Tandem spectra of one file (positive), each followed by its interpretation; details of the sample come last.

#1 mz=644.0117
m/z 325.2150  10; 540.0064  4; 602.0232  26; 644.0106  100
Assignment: Reads as inorganic or metal-containing ion. A better scan would help confirm this. Estimated probability 0.52. tR 0.1 min.

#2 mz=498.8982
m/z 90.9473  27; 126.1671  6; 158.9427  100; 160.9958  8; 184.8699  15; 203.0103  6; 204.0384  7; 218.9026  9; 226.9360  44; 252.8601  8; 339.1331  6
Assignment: Reads as inorganic or metal-containing ion. Estimated probability 0.80. tR 9.7 min.

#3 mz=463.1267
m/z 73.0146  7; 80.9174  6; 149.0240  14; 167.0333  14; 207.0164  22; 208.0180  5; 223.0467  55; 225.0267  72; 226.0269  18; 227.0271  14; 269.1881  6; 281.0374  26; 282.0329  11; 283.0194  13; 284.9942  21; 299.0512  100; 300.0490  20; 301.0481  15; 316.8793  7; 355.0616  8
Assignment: Ion formula probably C22H23O11+. This ion alone may not settle the call. Much of the strong signal is not assigned to this ion. tR 6.5 min.

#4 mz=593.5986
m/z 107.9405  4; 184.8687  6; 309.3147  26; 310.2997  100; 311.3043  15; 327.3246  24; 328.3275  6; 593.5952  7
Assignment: Ranked ion formulas (unconfirmed): C38H77N2O2+, score 0.28. tR 9.3 min.

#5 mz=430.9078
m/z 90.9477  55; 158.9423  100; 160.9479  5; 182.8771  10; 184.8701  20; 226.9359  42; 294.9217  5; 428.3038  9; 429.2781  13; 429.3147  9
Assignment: Reads as inorganic or metal-containing ion. Estimated probability 0.80. tR 9.7 min.

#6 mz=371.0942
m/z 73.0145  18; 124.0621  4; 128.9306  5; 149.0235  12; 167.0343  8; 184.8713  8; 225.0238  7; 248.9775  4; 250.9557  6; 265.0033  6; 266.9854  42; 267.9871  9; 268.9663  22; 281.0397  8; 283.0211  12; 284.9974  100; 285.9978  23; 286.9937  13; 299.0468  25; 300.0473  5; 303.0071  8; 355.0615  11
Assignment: Probably not a sample metabolite as such: iron adduct ion, FeC14H23N2O6+. A better scan would help confirm this. Estimated probability 0.69. tR 7.2 min.

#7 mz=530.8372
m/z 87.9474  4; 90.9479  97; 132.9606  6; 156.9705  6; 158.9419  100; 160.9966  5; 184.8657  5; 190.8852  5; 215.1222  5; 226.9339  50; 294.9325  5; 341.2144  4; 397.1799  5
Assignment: Reads as inorganic or metal-containing ion. Estimated probability 0.80. tR 9.8 min.

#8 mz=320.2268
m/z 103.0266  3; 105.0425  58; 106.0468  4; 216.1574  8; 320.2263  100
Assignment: Ranked ion formulas (unconfirmed): C19H30NO3+, score 0.29; C16H34NO3S+, score 0.15. tR 3.6 min.

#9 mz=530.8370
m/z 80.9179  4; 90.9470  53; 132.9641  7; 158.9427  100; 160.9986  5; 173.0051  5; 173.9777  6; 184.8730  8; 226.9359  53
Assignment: Reads as inorganic or metal-containing ion. Estimated probability 0.80. tR 9.8 min.

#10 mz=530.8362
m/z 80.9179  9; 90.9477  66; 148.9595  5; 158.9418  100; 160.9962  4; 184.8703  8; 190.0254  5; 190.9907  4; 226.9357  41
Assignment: Reads as inorganic or metal-containing ion. Estimated probability 0.80. tR 9.8 min.

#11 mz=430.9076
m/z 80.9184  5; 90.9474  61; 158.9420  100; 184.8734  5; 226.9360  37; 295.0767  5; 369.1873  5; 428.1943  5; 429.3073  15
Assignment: Reads as inorganic or metal-containing ion. Estimated probability 0.80. tR 9.8 min.

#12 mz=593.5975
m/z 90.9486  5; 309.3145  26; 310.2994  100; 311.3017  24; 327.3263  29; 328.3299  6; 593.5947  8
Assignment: Ranked ion formulas (unconfirmed): C38H77N2O2+, score 0.19. tR 9.2 min.

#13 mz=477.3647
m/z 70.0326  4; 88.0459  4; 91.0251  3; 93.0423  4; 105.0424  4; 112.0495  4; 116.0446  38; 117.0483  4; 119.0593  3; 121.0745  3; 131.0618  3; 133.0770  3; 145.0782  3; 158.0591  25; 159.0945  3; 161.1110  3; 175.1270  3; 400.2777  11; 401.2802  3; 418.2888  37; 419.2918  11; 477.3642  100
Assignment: Neutral losses: C3H9N to 418.2888. tR 4.2 min.

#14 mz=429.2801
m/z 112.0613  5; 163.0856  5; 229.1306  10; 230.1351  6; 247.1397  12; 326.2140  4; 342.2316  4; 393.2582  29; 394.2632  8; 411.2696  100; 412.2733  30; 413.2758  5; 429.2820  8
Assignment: Ranked ion formulas (unconfirmed): C22H41N2O4S+, score 0.09. tR 3.5 min.

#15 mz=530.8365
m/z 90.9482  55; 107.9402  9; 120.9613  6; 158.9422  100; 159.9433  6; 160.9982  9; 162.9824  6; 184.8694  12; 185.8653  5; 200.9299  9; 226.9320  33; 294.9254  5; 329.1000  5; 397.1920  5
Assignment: Reads as inorganic or metal-containing ion. Estimated probability 0.80. tR 9.6 min.

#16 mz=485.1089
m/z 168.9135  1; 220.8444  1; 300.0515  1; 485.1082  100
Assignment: Ion formula probably C22H22NaO11+. A better scan would help confirm this. tR 6.4 min.

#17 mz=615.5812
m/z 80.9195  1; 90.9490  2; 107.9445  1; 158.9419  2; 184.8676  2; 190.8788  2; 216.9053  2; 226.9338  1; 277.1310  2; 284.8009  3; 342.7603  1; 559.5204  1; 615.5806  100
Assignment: Reads as inorganic or metal-containing ion. A better scan would help confirm this. Estimated probability 0.78. tR 9.2 min.

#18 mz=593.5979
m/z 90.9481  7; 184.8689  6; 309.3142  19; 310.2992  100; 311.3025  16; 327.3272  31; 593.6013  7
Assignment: Ranked ion formulas (unconfirmed): C38H77N2O2+, score 0.25. tR 9.3 min.

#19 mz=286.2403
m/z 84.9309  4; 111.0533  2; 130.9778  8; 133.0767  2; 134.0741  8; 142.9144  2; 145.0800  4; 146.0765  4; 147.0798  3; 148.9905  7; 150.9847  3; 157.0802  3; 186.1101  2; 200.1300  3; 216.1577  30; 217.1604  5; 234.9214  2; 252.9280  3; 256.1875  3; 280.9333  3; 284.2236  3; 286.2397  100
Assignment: Ion formula probably C16H32NO3+. tR 3.6 min.

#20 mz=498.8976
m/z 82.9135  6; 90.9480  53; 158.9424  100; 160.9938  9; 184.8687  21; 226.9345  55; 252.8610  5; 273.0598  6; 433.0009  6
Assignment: Reads as inorganic or metal-containing ion. Estimated probability 0.80. tR 9.8 min.

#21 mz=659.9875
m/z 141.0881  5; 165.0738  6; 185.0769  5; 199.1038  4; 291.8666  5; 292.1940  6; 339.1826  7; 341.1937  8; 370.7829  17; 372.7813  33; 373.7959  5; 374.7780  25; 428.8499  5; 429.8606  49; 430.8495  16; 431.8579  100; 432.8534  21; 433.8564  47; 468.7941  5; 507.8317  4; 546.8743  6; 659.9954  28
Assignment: Reads as inorganic or metal-containing ion. Estimated probability 0.80. tR 3.9 min.

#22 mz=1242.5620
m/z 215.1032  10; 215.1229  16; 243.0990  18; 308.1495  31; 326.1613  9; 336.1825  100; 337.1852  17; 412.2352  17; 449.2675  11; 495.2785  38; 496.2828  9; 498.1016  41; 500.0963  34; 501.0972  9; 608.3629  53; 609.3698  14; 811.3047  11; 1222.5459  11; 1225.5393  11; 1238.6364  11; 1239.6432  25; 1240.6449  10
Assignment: Neutral losses: HF to 1222.5459. tR 4.6 min.

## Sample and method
Study organism: Rivulariaceae
Mass spectrometer: maXis
Study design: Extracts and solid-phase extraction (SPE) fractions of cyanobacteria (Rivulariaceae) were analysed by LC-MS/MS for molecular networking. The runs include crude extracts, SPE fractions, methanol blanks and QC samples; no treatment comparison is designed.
Preparation in this study: Cyanobacteria extracts and SPE fractions; UltiMate 3000 UPLC, Kinetex 1.7 um C18 column (50x2.1 mm), maXis Impact HD Q-TOF, ESI.
Method: C18 reversed phase LC-MS/MS, maXis Q-TOF, ESI
Project: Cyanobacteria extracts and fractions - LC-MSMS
